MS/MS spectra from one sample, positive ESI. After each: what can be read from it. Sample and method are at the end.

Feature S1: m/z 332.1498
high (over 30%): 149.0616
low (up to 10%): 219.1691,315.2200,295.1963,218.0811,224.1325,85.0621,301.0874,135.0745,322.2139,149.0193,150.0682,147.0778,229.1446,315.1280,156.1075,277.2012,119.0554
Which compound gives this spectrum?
Ion formula C18H22NO5+; adduct and structure open. A better scan would help confirm this. Much of the strong signal is not assigned to this ion. Observed at 223 s.

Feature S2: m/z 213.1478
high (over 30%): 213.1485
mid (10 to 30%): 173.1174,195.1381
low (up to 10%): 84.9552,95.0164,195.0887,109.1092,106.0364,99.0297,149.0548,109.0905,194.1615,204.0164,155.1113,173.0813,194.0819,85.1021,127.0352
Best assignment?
Tentative composition C12H21O3+. Observed at 223 s.

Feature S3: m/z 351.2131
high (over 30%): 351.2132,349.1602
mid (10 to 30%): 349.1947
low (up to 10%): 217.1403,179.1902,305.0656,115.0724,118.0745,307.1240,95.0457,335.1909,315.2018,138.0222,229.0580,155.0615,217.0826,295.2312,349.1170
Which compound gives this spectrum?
Tentative composition C18H32NaO5+. A better scan would help confirm this. Observed at 224 s.

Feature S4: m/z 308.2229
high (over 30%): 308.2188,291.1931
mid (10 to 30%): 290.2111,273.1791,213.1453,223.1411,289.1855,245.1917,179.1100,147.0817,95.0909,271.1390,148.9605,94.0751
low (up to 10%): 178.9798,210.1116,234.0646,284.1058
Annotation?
Tentative composition C18H30NO3+. Observed at 226 s.

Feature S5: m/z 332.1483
high (over 30%): 149.0588 [C9H9O2+]
mid (10 to 30%): 150.0639,315.1279,151.0705
low (up to 10%): 296.1194,295.1930,198.0534 [C12H8NO2+],297.1915,313.2314,149.1009,217.1463,125.0918,218.0775,278.2149,330.1919,279.1616,89.0657,144.1404
Which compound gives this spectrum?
Tentative composition C18H22NO5+. Observed at 226 s.

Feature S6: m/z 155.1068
high (over 30%): 109.1017 [C8H13+ (CH2O2 lost)]
mid (10 to 30%): 99.0429 [C5H7O2+ (C4H8 lost)],97.9954,127.0752 [C7H11O2+ (C2H4 lost)],137.1318
low (up to 10%): 155.1101
Identity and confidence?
Ion C9H15O2+, likely [M+H]+ of C9H14O2; structure open. Observed at 226 s.

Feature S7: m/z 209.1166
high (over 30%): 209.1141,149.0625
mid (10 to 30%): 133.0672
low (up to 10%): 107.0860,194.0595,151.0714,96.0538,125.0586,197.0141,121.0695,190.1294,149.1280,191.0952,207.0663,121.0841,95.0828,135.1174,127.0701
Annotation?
Precursor loses C2H2O3 to 135.1174. Low-mass fragments fit 135.1174 C10H15+, 121.0841 C5H13O3+, 107.0860 C8H11+. Observed at 227 s.

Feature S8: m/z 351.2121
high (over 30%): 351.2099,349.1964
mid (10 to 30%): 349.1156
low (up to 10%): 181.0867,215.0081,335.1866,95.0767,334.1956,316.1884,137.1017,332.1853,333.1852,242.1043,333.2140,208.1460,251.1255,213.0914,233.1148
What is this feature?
Tentative composition C18H32NaO5+. A better scan would help confirm this. Observed at 228 s.

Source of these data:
Source given for the study: environmental samples
Acquired on: maXis
Setting: semi-arid steppe facility
Treatment: cadaver decomposition
Material: soil swab near human cadaver
Method: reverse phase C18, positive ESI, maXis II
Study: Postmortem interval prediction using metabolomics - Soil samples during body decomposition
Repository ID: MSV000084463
